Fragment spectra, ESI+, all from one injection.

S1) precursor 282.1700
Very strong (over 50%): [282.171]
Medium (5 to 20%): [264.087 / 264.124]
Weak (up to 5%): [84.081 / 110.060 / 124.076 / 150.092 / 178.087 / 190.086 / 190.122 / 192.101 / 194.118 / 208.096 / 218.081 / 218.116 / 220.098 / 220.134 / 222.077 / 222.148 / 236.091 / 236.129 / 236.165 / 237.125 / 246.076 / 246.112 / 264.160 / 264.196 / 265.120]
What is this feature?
Likely formula C15H23NO4 ([M+H]+, ion C15H24NO4+). Retention 2.8 min.

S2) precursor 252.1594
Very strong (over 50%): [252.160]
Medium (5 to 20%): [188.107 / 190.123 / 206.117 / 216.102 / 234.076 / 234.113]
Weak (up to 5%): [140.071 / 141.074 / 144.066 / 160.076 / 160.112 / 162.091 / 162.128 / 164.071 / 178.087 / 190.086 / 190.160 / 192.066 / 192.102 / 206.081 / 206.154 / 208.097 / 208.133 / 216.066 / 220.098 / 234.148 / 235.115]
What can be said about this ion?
Tentative composition C14H22NO3+. Retention 2.8 min.

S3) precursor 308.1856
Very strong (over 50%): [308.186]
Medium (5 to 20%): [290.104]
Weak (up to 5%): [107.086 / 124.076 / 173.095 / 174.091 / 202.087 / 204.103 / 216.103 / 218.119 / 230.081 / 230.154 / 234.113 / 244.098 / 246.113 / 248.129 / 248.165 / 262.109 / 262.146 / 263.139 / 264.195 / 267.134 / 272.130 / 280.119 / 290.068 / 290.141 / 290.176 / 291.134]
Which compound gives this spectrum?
Tentative composition C17H26NO4+. This scan alone may not settle the call. Retention 2.8 min.

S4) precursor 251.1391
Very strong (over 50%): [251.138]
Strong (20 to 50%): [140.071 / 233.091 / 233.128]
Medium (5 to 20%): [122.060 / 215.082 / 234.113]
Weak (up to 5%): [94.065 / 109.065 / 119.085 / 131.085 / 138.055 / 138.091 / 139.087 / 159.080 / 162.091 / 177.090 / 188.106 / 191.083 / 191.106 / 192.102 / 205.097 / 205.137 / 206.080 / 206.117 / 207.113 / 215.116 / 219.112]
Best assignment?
Likely formula C13H18N2O3 ([M+H]+, ion C13H19N2O3+). Retention 2.8 min.

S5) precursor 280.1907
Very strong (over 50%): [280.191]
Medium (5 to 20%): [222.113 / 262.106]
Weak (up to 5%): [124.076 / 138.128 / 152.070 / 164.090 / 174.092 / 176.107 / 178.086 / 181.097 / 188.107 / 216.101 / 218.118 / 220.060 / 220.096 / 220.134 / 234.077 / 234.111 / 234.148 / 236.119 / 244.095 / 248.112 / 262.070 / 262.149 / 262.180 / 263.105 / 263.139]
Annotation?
Tentative composition C16H26NO3+. This scan alone may not settle the call. Retention 2.8 min.

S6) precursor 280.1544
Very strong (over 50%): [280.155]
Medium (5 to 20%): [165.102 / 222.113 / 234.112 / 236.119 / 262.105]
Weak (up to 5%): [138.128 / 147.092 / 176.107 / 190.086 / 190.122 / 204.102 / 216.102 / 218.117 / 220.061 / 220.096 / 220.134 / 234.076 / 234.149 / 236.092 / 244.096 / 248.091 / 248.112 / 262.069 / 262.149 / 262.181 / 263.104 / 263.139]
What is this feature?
Ion formula C15H22NO4+; adduct and structure open. This scan alone may not settle the call. Retention 2.8 min.

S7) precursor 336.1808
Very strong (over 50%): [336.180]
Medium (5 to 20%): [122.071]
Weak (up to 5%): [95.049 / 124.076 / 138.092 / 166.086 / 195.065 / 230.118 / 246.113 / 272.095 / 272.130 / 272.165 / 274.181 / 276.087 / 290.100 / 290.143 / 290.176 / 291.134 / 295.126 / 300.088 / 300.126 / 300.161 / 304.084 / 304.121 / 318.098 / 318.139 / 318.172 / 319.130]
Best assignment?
Tentative composition C18H26NO5+. This scan alone may not settle the call. Retention 2.8 min.

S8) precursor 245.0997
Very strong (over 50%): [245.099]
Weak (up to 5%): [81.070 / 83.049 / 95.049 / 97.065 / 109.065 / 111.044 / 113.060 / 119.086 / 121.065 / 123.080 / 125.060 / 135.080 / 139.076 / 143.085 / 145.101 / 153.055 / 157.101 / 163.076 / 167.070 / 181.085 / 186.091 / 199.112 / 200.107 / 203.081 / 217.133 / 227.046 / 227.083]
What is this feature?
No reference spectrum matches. No confident formula. By mass alone: 157.101 C12H13+, 145.101 C11H13+, 143.085 C11H11+, 135.080 C9H11O+, 123.080 C8H11O+, 121.065 C8H9O+, 119.086 C9H11+, 109.065 C7H9O+, 95.049 C6H7O+, 83.049 C5H7O+, 81.070 C6H9+. Retention 2.8 min.

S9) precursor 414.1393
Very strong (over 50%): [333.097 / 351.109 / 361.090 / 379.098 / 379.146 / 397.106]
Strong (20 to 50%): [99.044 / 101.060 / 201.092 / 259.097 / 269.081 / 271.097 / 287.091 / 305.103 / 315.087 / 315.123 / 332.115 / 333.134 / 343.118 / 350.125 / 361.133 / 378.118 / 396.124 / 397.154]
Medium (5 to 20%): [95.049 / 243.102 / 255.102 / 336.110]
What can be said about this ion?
Ion formula C18H24NO10+; adduct and structure open. Retention 2.8 min.

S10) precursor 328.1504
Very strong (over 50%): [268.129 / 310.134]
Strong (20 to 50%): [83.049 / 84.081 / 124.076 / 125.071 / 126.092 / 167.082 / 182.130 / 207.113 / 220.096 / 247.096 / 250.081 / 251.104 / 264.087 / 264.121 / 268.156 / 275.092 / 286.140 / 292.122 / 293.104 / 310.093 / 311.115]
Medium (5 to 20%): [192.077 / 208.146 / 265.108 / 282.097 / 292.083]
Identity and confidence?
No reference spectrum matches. No confident formula. Precursor loses C2H2O to 286.140, C2H4O2 to 268.129, C8H13NO5 to 125.071. By mass alone: 167.082 C8H11N2O2+, 126.092 C7H12NO+, 125.071 C6H9N2O+, 124.076 C7H10NO+, 84.081 C5H10N+, 83.049 C5H7O+. Possible markers: 84.081 (lysine or pipecolate immonium). Retention 2.9 min.

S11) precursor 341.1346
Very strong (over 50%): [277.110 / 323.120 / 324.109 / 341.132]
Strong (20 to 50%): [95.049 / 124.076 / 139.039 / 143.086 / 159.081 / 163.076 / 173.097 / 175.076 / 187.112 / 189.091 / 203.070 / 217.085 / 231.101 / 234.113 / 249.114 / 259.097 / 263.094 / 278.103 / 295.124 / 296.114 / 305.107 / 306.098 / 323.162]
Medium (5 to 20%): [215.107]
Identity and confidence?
Tentative composition C15H21N2O7+. This scan alone may not settle the call. Retention 2.9 min.
Assigned peaks: 341.132: C15H21N2O7+ (precursor); 324.109: C15H18NO7+ (NH3 lost); 306.098: C15H16NO6+ (H2O + NH3 lost); 296.114: C14H18NO6+ (CH3NO lost); 278.103: C14H16NO5+ (CH5NO2 lost); 234.113: C13H16NO3+ (C2H5NO4 lost); 231.101: C14H15O3+ (CH6N2O4 lost); 215.107: C14H15O2+ (CH6N2O5 lost); 203.070: C12H11O3+ (C3H10N2O4 lost); 189.091: C12H13O2+ (C3H8N2O5 lost); 187.112: C13H15O+ (C2H6N2O6 lost); 175.076: C11H11O2+ (C4H10N2O5 lost); 173.097: C12H13O+ (C3H8N2O6 lost); 163.076: C10H11O2+ (C5H10N2O5 lost); 159.081: C11H11O+ (C4H10N2O6 lost); 143.086: C11H11+ (C4H10N2O7 lost); 139.039: C7H7O3+; 124.076: C7H10NO+; 95.049: C6H7O+

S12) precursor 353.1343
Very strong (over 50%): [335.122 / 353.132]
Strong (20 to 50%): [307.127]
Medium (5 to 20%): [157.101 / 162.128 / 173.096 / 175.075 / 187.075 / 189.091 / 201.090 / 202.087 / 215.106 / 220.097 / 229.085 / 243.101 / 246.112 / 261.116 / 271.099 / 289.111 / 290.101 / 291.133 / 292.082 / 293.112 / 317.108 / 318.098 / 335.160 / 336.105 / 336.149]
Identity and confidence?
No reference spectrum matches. No confident formula. Precursor loses H2O + NH3 to 318.098. By mass alone: 162.128 C11H16N+, 157.101 C12H13+. Retention 2.9 min.

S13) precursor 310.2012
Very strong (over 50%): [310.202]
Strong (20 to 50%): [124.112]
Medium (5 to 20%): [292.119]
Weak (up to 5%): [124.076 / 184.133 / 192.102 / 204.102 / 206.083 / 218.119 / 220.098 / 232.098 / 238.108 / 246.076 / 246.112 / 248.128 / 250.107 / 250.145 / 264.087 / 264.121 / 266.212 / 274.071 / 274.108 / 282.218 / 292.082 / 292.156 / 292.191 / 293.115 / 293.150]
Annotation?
Tentative composition C17H28NO4+. This scan alone may not settle the call. Retention 2.9 min.
Assigned peaks: 310.202: C17H28NO4+ (precursor); 292.191: C17H26NO3+ (H2O lost); 266.212: C16H28NO2+ (CO2 lost); 250.145: C14H20NO3+ (C3H8O lost); 248.128: C14H18NO3+ (C3H10O lost); 238.108: C12H16NO4+ (C5H12 lost); 192.102: C11H14NO2+ (C6H14O2 lost); 184.133: C10H18NO2+ (C7H10O2 lost); 124.112: C8H14N+ (C9H14O4 lost); 124.076: C7H10NO+ (C10H18O3 lost)

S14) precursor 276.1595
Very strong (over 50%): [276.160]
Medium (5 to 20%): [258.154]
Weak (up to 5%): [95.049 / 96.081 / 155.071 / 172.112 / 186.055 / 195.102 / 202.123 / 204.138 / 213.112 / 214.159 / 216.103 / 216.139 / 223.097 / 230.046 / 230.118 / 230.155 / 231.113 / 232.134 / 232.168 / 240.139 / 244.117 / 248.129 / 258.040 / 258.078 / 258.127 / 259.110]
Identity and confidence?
Tentative composition C16H22NO3+. Retention 2.9 min.

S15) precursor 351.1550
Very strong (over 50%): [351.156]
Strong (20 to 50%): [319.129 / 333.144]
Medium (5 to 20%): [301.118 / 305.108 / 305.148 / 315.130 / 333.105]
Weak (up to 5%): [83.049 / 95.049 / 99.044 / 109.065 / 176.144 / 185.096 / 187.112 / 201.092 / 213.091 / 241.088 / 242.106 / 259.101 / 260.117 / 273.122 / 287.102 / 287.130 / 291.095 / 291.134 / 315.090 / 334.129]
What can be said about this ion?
Tentative composition C17H23N2O6+. Retention 2.9 min.
Assigned peaks: 351.156: C17H23N2O6+ (precursor); 334.129: C17H20NO6+ (NH3 lost); 333.144: C17H21N2O5+ (H2O lost); 319.129: C16H19N2O5+ (CH4O lost); 301.118: C16H17N2O4+ (CH6O2 lost); 291.134: C15H19N2O4+ (C2H4O2 lost); 213.091: C14H13O2+ (C3H10N2O4 lost); 201.092: C13H13O2+ (C4H10N2O4 lost); 187.112: C13H15O+ (C4H8N2O5 lost); 185.096: C13H13O+ (C4H10N2O5 lost); 176.144: C12H18N+ (C5H5NO6 lost); 109.065: C7H9O+; 99.044: C5H7O2+; 95.049: C6H7O+; 83.049: C5H7O+

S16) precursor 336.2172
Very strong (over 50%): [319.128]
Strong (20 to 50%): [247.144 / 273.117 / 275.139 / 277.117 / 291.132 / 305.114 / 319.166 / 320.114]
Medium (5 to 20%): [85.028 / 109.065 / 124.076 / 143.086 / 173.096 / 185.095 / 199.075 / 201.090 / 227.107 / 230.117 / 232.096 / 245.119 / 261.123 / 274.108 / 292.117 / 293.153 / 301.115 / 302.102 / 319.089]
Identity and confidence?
Tentative composition C19H30NO4+. The call may need more than this one scan. Much of the strong signal is not assigned to this ion. Retention 3.0 min.

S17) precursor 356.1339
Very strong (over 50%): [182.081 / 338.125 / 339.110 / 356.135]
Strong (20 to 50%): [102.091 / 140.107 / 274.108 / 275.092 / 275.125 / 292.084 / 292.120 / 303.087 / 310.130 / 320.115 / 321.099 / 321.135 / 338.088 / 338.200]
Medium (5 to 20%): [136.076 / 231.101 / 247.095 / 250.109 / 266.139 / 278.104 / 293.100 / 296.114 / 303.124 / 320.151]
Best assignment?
Ion formula C16H22NO8+; adduct and structure open. Retention 3.0 min.

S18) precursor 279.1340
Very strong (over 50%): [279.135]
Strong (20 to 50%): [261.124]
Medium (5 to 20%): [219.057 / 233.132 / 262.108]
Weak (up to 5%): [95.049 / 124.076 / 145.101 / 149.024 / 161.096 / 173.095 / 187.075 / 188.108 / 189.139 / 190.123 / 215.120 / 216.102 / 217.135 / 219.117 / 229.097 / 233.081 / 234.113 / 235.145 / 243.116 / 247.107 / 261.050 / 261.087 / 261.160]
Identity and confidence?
Tentative composition C14H19N2O4+. This scan alone may not settle the call. Retention 3.0 min.
Assigned peaks: 279.135: C14H19N2O4+ (precursor); 262.108: C14H16NO4+ (NH3 lost); 261.124: C14H17N2O3+ (H2O lost); 235.145: C13H19N2O2+ (CO2 lost); 234.113: C13H16NO3+ (CH3NO lost); 233.081: C13H13O4+ (CH6N2 lost); 229.097: C13H13N2O2+ (CH6O2 lost); 216.102: C13H14NO2+ (CH5NO2 lost); 190.123: C12H16NO+ (C2H3NO3 lost); 189.139: C12H17N2+ (C2H2O4 lost); 188.108: C12H14NO+ (C2H5NO3 lost); 187.075: C12H11O2+ (C2H8N2O2 lost); 173.095: C12H13O+ (C2H6N2O3 lost); 161.096: C11H13O+ (C3H6N2O3 lost); 149.024: C8H5O3+ (C6H14N2O lost); 145.101: C11H13+ (C3H6N2O4 lost); 124.076: C7H10NO+ (C7H9NO3 lost); 95.049: C6H7O+ (C8H12N2O3 lost)

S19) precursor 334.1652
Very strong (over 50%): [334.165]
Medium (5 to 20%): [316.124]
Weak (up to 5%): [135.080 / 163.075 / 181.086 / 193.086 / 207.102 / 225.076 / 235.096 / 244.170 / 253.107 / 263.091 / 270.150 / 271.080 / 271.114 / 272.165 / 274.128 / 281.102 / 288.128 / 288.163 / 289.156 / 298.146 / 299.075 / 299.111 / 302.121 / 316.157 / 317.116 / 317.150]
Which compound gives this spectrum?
Tentative composition C18H24NO5+. This scan alone may not settle the call. Retention 3.0 min.

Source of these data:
Source given for the study: environmental samples
Instrument: Q Exactive
Study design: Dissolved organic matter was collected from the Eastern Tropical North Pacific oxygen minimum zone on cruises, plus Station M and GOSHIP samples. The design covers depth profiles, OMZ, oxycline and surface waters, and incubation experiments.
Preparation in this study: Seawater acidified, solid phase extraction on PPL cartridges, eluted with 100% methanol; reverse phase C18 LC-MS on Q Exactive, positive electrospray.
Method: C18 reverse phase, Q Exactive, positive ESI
Extract: solid phase extraction (PPL), methanol
Material: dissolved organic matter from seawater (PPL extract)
Dataset: Lab ETNP 2017 and 2018
Repository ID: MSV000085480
